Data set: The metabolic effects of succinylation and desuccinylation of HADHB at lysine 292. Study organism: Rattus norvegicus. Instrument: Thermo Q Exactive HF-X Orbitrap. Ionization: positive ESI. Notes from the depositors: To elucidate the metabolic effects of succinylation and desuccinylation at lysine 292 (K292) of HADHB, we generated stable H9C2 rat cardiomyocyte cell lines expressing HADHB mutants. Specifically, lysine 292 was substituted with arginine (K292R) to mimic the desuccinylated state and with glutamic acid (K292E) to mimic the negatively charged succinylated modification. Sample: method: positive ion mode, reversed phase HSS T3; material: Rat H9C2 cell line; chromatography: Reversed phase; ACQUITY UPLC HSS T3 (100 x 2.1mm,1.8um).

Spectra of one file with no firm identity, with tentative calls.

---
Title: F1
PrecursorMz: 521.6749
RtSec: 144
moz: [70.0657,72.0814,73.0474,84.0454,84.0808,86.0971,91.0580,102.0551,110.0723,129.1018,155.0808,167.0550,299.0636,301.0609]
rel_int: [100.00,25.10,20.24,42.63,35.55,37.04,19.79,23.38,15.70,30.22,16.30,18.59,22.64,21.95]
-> Small ions: 102.0551 C4H8NO2+, 86.0971 C5H12N+, 84.0808 C5H10N+, 72.0814 C4H10N+, 70.0657 C4H8N+. Often a marker: 86.0971 (leucine or isoleucine immonium), 84.0808 (lysine or pipecolate immonium), 70.0657 (proline immonium); isomers are possible. No confident formula. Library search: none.

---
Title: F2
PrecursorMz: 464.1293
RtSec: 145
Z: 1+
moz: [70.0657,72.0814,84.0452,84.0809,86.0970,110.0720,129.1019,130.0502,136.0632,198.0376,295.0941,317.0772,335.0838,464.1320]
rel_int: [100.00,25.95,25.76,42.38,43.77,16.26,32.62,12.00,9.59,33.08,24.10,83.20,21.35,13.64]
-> Tentatively folic acid, Nc1nc(=O)c2nc(CNc3ccc(C(=O)NC(CCC(=O)O)C(=O)O)cc3)cnc2[nH]1 (C19H19N7O6, [M+Na]+). Likely class: Carboxylic acids and derivatives.
Ranked candidates for C19H19N7O6 [M+Na]+: 58% folic acid, Nc1nc(=O)c2nc(CNc3ccc(C(=O)NC(CCC(=O)O)C(=O)O)cc3)cnc2[nH]1; 42% something else
Peak assignments: m/z 70.0657 C4H8N+; m/z 72.0814 C4H10N+; m/z 84.0452 C4H6NO+; m/z 84.0809 C5H10N+; m/z 86.0970 C5H12N+; m/z 110.0720 C5H8N3+; m/z 129.1019 C6H13N2O+; m/z 130.0502 C5H8NO3+; m/z 136.0632 C5H6N5+; m/z 335.0838 C11H14N5NaO6+•; m/z 464.1320 precursor

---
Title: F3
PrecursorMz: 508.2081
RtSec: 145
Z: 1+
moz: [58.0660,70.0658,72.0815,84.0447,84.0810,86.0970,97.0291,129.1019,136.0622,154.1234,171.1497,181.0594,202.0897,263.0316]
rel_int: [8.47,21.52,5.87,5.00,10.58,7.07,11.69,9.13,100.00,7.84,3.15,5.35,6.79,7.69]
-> Small ions: 154.1234 C9H16NO+, 136.0622 C5H6N5+, 97.0291 C5H5O2+, 86.0970 C5H12N+, 84.0810 C5H10N+, 72.0815 C4H10N+, 70.0658 C4H8N+. Often a marker: 136.0622 (protonated adenine), 70.0658 (proline immonium); isomers are possible. No confident formula. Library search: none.

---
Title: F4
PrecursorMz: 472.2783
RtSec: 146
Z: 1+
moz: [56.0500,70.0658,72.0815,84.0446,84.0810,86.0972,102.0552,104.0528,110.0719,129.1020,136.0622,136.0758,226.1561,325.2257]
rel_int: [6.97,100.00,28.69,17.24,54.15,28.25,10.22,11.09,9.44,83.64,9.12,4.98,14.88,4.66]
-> Small ions: 136.0622 C5H6N5+, 110.0719 C5H8N3+, 102.0552 C4H8NO2+, 86.0972 C5H12N+, 84.0810 C5H10N+, 84.0446 C4H6NO+, 72.0815 C4H10N+, 70.0658 C4H8N+, 56.0500 C3H6N+. Often a marker: 86.0972 (leucine or isoleucine immonium), 84.0810 (lysine or pipecolate immonium), 84.0446 (glutamate or glutamine fragment); isomers are possible. No confident formula. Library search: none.

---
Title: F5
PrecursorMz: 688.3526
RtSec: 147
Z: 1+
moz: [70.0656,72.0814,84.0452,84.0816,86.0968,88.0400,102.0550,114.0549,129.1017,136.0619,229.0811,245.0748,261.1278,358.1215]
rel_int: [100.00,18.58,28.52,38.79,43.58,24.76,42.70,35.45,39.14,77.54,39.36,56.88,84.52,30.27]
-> Small ions: 114.0549 C5H8NO2+, 102.0550 C4H8NO2+, 88.0400 C3H6NO2+, 86.0968 C5H12N+, 84.0816 C5H10N+, 84.0452 C4H6NO+, 72.0814 C4H10N+, 70.0656 C4H8N+. Often a marker: 86.0968 (leucine or isoleucine immonium), 84.0816 (lysine or pipecolate immonium), 84.0452 (glutamate or glutamine fragment); isomers are possible. No confident formula. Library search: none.

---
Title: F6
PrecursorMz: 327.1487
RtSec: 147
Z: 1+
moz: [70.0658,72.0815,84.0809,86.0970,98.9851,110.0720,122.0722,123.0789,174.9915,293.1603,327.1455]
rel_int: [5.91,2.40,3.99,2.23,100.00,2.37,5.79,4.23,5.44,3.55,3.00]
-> Small ions: 122.0722 C6H8N3+, 70.0658 C4H8N+. No confident formula. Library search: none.

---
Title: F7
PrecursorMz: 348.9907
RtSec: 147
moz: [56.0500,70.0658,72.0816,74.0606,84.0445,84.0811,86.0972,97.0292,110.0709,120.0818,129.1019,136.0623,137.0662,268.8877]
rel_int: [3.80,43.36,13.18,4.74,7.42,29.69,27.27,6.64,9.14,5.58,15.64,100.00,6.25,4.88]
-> Small ions: 136.0623 C5H6N5+, 120.0818 C8H10N+, 97.0292 C5H5O2+, 86.0972 C5H12N+, 84.0811 C5H10N+, 84.0445 C4H6NO+, 72.0816 C4H10N+, 70.0658 C4H8N+. Often a marker: 136.0623 (protonated adenine), 86.0972 (leucine or isoleucine immonium), 84.0811 (lysine or pipecolate immonium); isomers are possible. No confident formula. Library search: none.

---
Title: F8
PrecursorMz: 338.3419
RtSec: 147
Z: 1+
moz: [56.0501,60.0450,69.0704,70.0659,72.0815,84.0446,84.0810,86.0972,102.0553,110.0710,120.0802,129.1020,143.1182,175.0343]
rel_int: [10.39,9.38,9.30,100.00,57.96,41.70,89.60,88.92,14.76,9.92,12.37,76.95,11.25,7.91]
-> Candidate ion formulas, none certain: C22H44NO+, score 0.77. If right, neutral C22H43NO, [M+H]+. Assuming C22H44NO+: peaks explained: 86.0972 C5H12N+, 84.0810 C5H10N+, 84.0446 C4H6NO+, 72.0815 C4H10N+, 70.0659 C4H8N+, 69.0704 C5H9+, 60.0450 C2H6NO+, 56.0501 C3H6N+. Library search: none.

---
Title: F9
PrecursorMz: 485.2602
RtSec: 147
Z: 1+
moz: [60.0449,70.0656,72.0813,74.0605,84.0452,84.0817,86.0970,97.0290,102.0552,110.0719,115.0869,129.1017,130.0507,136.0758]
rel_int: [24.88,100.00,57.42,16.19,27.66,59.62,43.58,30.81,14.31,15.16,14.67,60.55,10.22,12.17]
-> Ion formula probably C22H37N4O8+. The call may need more than this one scan.
Peak assignments: m/z 60.0449 C2H6NO+; m/z 70.0656 C4H8N+; m/z 72.0813 C4H10N+; m/z 74.0605 C3H8NO+; m/z 84.0452 C4H6NO+; m/z 84.0817 C5H10N+; m/z 86.0970 C5H12N+; m/z 97.0290 C5H5O2+; m/z 102.0552 C4H8NO2+; m/z 110.0719 C5H8N3+; m/z 115.0869 C5H11N2O+; m/z 130.0507 C5H8NO3+; m/z 136.0758 C8H10NO+

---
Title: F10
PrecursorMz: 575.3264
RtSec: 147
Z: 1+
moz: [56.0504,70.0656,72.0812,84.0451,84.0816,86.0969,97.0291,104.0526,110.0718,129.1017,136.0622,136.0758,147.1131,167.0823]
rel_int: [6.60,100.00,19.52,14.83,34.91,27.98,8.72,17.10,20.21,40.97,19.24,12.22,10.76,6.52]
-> Small ions: 167.0823 C8H11N2O2+, 147.1131 C6H15N2O2+, 136.0758 C8H10NO+, 136.0622 C5H6N5+, 110.0718 C5H8N3+, 97.0291 C5H5O2+, 86.0969 C5H12N+, 84.0816 C5H10N+, 84.0451 C4H6NO+, 72.0812 C4H10N+, 70.0656 C4H8N+. Often a marker: 136.0622 (protonated adenine), 110.0718 (histidine immonium), 86.0969 (leucine or isoleucine immonium); isomers are possible. No confident formula. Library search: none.

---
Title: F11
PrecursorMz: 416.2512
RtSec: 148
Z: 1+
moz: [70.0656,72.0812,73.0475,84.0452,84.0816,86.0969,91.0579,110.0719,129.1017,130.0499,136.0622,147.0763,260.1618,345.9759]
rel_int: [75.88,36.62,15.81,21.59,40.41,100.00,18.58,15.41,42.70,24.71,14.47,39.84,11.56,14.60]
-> Ion C18H34N5O6+, likely [M+H]+ of C18H33N5O6; structure open.
Peak assignments: m/z 70.0656 C4H8N+; m/z 72.0812 C4H10N+; m/z 84.0452 C4H6NO+; m/z 84.0816 C5H10N+; m/z 86.0969 C5H12N+; m/z 110.0719 C5H8N3+; m/z 130.0499 C5H8NO3+; m/z 136.0622 C5H6N5+; m/z 147.0763 C5H11N2O3+; m/z 260.1618 C11H22N3O4+ (loss of C7H12N2O2)

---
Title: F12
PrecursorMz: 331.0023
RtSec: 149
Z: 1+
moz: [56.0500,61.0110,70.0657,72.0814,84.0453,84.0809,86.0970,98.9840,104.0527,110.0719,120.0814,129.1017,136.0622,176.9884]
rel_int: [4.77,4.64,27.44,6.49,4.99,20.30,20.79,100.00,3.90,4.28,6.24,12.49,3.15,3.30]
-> Small ions: 120.0814 C8H10N+, 86.0970 C5H12N+, 84.0809 C5H10N+, 72.0814 C4H10N+, 70.0657 C4H8N+. Often a marker: 86.0970 (leucine or isoleucine immonium), 84.0809 (lysine or pipecolate immonium), 70.0657 (proline immonium); isomers are possible. No confident formula. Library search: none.

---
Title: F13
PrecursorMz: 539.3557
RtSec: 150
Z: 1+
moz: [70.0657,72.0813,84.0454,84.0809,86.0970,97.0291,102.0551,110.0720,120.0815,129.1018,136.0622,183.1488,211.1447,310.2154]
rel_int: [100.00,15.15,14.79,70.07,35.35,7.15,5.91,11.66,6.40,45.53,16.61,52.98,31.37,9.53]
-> Small ions: 136.0622 C5H6N5+, 120.0815 C8H10N+, 110.0720 C5H8N3+, 102.0551 C4H8NO2+, 97.0291 C5H5O2+, 86.0970 C5H12N+, 84.0809 C5H10N+, 72.0813 C4H10N+, 70.0657 C4H8N+. Often a marker: 136.0622 (protonated adenine), 86.0970 (leucine or isoleucine immonium), 84.0809 (lysine or pipecolate immonium); isomers are possible. No confident formula. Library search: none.

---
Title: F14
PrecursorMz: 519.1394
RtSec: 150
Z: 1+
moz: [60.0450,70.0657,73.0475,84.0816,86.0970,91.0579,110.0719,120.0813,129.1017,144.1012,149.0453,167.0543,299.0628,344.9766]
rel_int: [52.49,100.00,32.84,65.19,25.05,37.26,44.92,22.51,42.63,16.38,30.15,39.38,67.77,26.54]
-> Small ions: 149.0453 C5H9O5+, 120.0813 C8H10N+, 110.0719 C5H8N3+, 86.0970 C5H12N+, 84.0816 C5H10N+, 70.0657 C4H8N+, 60.0450 C2H6NO+. Often a marker: 120.0813 (phenylalanine immonium), 110.0719 (histidine immonium), 86.0970 (leucine or isoleucine immonium); isomers are possible. No confident formula. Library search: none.

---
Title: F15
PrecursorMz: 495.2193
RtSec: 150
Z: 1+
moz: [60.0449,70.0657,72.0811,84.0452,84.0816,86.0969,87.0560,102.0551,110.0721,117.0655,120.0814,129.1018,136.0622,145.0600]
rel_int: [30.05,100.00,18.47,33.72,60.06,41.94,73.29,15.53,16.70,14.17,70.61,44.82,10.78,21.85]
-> Small ions: 136.0622 C5H6N5+, 120.0814 C8H10N+, 110.0721 C5H8N3+, 102.0551 C4H8NO2+, 87.0560 C3H7N2O+, 86.0969 C5H12N+, 84.0816 C5H10N+, 84.0452 C4H6NO+, 72.0811 C4H10N+, 70.0657 C4H8N+, 60.0449 C2H6NO+. Often a marker: 120.0814 (phenylalanine immonium), 110.0721 (histidine immonium), 86.0969 (leucine or isoleucine immonium); isomers are possible. Candidate ion formulas, none certain: C21H31N6O8+, score 0.10. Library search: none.

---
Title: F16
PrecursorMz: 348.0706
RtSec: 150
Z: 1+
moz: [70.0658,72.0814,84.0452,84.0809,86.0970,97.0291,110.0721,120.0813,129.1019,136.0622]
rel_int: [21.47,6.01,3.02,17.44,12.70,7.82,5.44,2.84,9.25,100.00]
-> [M+H]+ of C10H14N5O7P, probably adenosine 5'-monophosphate, Nc1ncnc2c1ncn2C1OC(COP(=O)(O)O)C(O)C1O.
Ranked candidates for C10H14N5O7P [M+H]+: 77% adenosine 5'-monophosphate, Nc1ncnc2c1ncn2C1OC(COP(=O)(O)O)C(O)C1O; 3% 2'-Adenylic acid, Nc1ncnc2c1ncn2C1OC(CO)C(O)C1OP(=O)(O)O; 20% something else
Peak assignments: m/z 70.0658 C4H8N+; m/z 72.0814 C4H10N+; m/z 84.0809 C5H10N+; m/z 86.0970 C5H12N+; m/z 97.0291 C5H5O2+; m/z 110.0721 C5H8N3+; m/z 129.1019 C6H13N2O+; m/z 136.0622 C5H6N5+ protonated adenine

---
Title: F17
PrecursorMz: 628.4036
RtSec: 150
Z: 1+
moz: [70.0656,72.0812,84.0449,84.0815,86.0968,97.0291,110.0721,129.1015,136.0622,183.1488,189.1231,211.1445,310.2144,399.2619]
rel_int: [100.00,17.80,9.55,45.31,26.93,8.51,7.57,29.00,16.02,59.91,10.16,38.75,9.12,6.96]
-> Small ions: 136.0622 C5H6N5+, 110.0721 C5H8N3+, 97.0291 C5H5O2+, 86.0968 C5H12N+, 84.0815 C5H10N+, 84.0449 C4H6NO+, 72.0812 C4H10N+, 70.0656 C4H8N+. Often a marker: 136.0622 (protonated adenine), 86.0968 (leucine or isoleucine immonium), 84.0815 (lysine or pipecolate immonium); isomers are possible. No confident formula. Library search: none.

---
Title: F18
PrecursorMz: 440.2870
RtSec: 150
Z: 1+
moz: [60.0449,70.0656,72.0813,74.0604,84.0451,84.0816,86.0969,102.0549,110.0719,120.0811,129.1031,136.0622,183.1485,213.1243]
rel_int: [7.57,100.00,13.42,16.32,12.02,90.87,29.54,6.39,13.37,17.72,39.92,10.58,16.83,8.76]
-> Small ions: 136.0622 C5H6N5+, 129.1031 C6H13N2O+, 120.0811 C8H10N+, 110.0719 C5H8N3+, 102.0549 C4H8NO2+, 86.0969 C5H12N+, 84.0816 C5H10N+, 84.0451 C4H6NO+, 74.0604 C3H8NO+, 72.0813 C4H10N+, 70.0656 C4H8N+, 60.0449 C2H6NO+. Often a marker: 120.0811 (phenylalanine immonium), 86.0969 (leucine or isoleucine immonium), 84.0816 (lysine or pipecolate immonium); isomers are possible. No confident formula. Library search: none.

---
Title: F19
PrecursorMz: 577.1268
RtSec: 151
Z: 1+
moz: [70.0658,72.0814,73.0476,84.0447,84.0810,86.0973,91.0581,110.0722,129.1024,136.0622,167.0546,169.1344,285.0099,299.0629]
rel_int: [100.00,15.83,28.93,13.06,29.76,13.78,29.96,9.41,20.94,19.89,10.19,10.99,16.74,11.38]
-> Small ions: 169.1344 C9H17N2O+, 136.0622 C5H6N5+, 129.1024 C6H13N2O+, 110.0722 C5H8N3+, 86.0973 C5H12N+, 84.0810 C5H10N+, 84.0447 C4H6NO+, 72.0814 C4H10N+, 70.0658 C4H8N+. Often a marker: 136.0622 (protonated adenine), 84.0810 (lysine or pipecolate immonium), 70.0658 (proline immonium); isomers are possible. No confident formula. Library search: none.

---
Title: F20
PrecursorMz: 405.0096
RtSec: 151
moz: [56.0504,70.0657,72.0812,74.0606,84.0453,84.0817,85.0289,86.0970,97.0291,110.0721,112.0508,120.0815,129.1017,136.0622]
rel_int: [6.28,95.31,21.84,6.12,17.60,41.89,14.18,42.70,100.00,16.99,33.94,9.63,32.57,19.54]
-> [M+H]+ of C9H14N2O12P2, probably Uridine 5'-diphosphate, O=c1ccn(C2OC(COP(=O)(O)OP(=O)(O)O)C(O)C2O)c(=O)[nH]1. Likely class: Pyrimidine nucleotides.
Ranked candidates for C9H14N2O12P2 [M+H]+: 71% Uridine 5'-diphosphate, O=c1ccn(C2OC(COP(=O)(O)OP(=O)(O)O)C(O)C2O)c(=O)[nH]1; 29% something else
Peak assignments: m/z 56.0504 C3H6N+; m/z 70.0657 C4H8N+; m/z 72.0812 C4H10N+; m/z 74.0606 C3H8NO+; m/z 84.0453 C4H6NO+; m/z 84.0817 C5H10N+; m/z 85.0289 C4H5O2+; m/z 86.0970 C5H12N+; m/z 97.0291 C5H5O2+; m/z 120.0815 C8H10N+

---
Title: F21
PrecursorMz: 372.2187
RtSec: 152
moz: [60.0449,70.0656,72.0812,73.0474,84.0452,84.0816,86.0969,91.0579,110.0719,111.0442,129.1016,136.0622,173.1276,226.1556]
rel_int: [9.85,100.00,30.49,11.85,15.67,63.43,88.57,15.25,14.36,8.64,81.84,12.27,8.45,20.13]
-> Small ions: 136.0622 C5H6N5+, 111.0442 C6H7O2+, 110.0719 C5H8N3+, 86.0969 C5H12N+, 84.0816 C5H10N+, 84.0452 C4H6NO+, 72.0812 C4H10N+, 70.0656 C4H8N+, 60.0449 C2H6NO+. Often a marker: 86.0969 (leucine or isoleucine immonium), 84.0816 (lysine or pipecolate immonium), 84.0452 (glutamate or glutamine fragment); isomers are possible. No confident formula. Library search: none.

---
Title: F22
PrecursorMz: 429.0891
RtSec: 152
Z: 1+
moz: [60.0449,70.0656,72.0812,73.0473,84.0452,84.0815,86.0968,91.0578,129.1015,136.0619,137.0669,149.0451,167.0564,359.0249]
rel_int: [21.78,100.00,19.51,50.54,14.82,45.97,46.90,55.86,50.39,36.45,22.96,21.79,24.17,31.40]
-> Small ions: 149.0451 C5H9O5+, 136.0619 C5H6N5+, 86.0968 C5H12N+, 84.0815 C5H10N+, 84.0452 C4H6NO+, 72.0812 C4H10N+, 70.0656 C4H8N+, 60.0449 C2H6NO+. Often a marker: 136.0619 (protonated adenine), 86.0968 (leucine or isoleucine immonium), 84.0815 (lysine or pipecolate immonium); isomers are possible. No confident formula. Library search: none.

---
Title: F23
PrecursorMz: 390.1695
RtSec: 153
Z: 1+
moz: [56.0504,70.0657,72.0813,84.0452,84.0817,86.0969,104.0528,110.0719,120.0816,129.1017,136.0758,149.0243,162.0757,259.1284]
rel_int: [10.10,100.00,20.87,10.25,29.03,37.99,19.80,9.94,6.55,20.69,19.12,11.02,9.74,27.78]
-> Small ions: 120.0816 C8H10N+, 110.0719 C5H8N3+, 86.0969 C5H12N+, 84.0817 C5H10N+, 84.0452 C4H6NO+, 72.0813 C4H10N+, 70.0657 C4H8N+. Often a marker: 86.0969 (leucine or isoleucine immonium), 84.0817 (lysine or pipecolate immonium), 70.0657 (proline immonium); isomers are possible. No confident formula. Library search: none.

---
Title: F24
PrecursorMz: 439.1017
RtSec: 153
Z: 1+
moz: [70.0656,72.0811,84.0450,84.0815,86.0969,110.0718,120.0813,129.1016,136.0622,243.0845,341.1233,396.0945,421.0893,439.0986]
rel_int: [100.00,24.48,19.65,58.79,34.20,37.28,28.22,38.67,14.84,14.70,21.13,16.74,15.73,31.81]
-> Small ions: 136.0622 C5H6N5+, 120.0813 C8H10N+, 110.0718 C5H8N3+, 86.0969 C5H12N+, 84.0815 C5H10N+, 84.0450 C4H6NO+, 72.0811 C4H10N+, 70.0656 C4H8N+. Often a marker: 120.0813 (phenylalanine immonium), 110.0718 (histidine immonium), 86.0969 (leucine or isoleucine immonium); isomers are possible. No confident formula. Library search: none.

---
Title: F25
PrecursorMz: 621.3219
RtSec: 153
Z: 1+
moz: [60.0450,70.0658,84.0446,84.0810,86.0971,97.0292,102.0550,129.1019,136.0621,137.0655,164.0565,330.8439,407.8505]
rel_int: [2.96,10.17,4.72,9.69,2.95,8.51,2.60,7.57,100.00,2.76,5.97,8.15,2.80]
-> Small ions: 136.0621 C5H6N5+, 97.0292 C5H5O2+, 84.0810 C5H10N+, 70.0658 C4H8N+. Often a marker: 136.0621 (protonated adenine); isomers are possible. No confident formula. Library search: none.

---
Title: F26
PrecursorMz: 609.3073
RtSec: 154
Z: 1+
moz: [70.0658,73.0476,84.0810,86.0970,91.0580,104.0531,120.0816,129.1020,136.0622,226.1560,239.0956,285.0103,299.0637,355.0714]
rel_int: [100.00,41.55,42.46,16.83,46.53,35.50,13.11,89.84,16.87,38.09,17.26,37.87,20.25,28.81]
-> Small ions: 136.0622 C5H6N5+, 120.0816 C8H10N+, 86.0970 C5H12N+, 84.0810 C5H10N+, 70.0658 C4H8N+. Often a marker: 136.0622 (protonated adenine), 86.0970 (leucine or isoleucine immonium), 84.0810 (lysine or pipecolate immonium); isomers are possible. No confident formula. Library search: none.

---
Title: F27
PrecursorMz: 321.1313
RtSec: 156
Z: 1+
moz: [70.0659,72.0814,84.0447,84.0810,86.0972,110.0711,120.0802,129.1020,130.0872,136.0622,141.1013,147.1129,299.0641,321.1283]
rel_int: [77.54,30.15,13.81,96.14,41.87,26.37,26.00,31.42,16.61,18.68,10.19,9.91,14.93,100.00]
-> Small ions: 147.1129 C6H15N2O2+, 136.0622 C5H6N5+, 130.0872 C6H12NO2+, 86.0972 C5H12N+, 84.0810 C5H10N+, 84.0447 C4H6NO+, 72.0814 C4H10N+, 70.0659 C4H8N+. Often a marker: 136.0622 (protonated adenine), 86.0972 (leucine or isoleucine immonium), 84.0810 (lysine or pipecolate immonium); isomers are possible. No confident formula. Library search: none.

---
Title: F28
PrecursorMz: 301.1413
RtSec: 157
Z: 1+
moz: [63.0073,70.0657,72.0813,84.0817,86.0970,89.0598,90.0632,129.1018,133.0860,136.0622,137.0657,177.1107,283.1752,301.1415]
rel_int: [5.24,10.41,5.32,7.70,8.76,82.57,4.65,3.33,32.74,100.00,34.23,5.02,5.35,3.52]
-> Small ions: 136.0622 C5H6N5+, 133.0860 C6H13O3+, 89.0598 C4H9O2+, 86.0970 C5H12N+, 84.0817 C5H10N+, 72.0813 C4H10N+, 70.0657 C4H8N+. Often a marker: 136.0622 (protonated adenine), 133.0860 (polyethylene glycol unit), 89.0598 (polyethylene glycol unit); isomers are possible. No confident formula. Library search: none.

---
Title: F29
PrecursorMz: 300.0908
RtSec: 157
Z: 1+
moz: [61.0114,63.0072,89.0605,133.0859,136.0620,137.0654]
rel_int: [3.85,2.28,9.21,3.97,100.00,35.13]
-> Small ions: 136.0620 C5H6N5+, 89.0605 C4H9O2+. Often a marker: 136.0620 (protonated adenine); isomers are possible. No confident formula. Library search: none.
